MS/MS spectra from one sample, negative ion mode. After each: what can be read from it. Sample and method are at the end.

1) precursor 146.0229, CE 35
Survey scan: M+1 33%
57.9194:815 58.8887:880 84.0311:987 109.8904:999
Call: Likely inorganic or metal-containing ion. RT = 25.4 min

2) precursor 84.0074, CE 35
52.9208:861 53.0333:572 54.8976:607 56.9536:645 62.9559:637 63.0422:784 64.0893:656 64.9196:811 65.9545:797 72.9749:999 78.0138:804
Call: Likely inorganic or metal-containing ion. RT = 27.5 min

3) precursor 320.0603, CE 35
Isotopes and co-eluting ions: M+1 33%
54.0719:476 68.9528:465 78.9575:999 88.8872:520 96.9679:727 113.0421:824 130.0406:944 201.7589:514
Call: Likely inorganic or metal-containing ion. RT = 10.1 min

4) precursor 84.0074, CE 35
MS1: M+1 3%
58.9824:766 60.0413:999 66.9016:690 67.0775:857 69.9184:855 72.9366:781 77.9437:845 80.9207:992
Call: Likely inorganic or metal-containing ion. RT = 21.6 min

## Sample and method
Source: Mus musculus
Mass spectrometer: Thermo Q Exactive Orbitrap
Study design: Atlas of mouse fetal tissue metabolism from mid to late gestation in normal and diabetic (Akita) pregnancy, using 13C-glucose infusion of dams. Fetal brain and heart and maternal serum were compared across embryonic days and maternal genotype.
Sample metadata: health: normal pregnancy (euglycemic); genotype: wild type dam; time: embryonic day 12; material: fetal brain; treatment: 13C-glucose infusion of dam for 3 hours
Data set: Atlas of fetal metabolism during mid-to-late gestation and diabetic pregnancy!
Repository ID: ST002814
